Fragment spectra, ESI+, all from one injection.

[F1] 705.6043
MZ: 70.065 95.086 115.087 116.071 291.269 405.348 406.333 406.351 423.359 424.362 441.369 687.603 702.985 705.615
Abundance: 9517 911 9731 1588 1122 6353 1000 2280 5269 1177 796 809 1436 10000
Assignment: Small ions: 116.071 C5H10NO2+, 115.087 C5H11N2O+, 95.086 C7H11+, 70.065 C4H8N+. Retention time: 26.4 min.

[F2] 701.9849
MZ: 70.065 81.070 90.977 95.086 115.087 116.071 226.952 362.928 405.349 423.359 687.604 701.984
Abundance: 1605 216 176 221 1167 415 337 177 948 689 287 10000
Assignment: Small ions: 116.071 C5H10NO2+, 115.087 C5H11N2O+, 95.086 C7H11+, 81.070 C6H9+, 70.065 C4H8N+. Retention time: 26.5 min.

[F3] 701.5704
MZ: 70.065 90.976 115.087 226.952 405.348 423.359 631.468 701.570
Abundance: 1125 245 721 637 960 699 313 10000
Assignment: Small ions: 115.087 C5H11N2O+, 70.065 C4H8N+. Retention time: 26.6 min.

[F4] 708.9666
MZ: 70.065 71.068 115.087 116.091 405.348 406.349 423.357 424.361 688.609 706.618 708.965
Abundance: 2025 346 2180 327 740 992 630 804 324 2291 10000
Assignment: Small ions: 115.087 C5H11N2O+, 70.065 C4H8N+. Retention time: 26.7 min.

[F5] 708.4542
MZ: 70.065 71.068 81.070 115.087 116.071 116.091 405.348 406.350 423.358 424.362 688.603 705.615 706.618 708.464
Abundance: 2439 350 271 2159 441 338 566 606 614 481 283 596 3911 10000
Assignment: Small ions: 116.071 C5H10NO2+, 115.087 C5H11N2O+, 81.070 C6H9+, 70.065 C4H8N+. Retention time: 26.8 min.

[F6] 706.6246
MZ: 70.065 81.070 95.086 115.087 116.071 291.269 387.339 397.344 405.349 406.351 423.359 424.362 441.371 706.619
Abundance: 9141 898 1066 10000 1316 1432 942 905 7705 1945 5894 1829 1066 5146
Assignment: Small ions: 116.071 C5H10NO2+, 115.087 C5H11N2O+, 95.086 C7H11+, 81.070 C6H9+, 70.065 C4H8N+. Retention time: 26.8 min.

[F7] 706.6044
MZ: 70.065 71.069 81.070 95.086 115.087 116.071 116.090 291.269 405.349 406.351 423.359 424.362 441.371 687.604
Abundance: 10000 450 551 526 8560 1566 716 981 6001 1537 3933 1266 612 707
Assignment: Small ions: 116.071 C5H10NO2+, 115.087 C5H11N2O+, 95.086 C7H11+, 81.070 C6H9+, 70.065 C4H8N+. Retention time: 27.0 min.

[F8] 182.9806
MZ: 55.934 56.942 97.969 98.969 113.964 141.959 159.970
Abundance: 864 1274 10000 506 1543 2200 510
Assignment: Reads as inorganic or metal-containing ion. (p = 0.80). Retention time: 28.1 min.

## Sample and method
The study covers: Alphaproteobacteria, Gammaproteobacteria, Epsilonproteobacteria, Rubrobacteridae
Instrument: maXis
Study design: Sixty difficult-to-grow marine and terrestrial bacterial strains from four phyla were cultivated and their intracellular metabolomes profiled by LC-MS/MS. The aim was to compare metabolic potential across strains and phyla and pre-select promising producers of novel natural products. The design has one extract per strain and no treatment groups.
Extract: acetone extract of biomass
Material: bacterial cells
Method: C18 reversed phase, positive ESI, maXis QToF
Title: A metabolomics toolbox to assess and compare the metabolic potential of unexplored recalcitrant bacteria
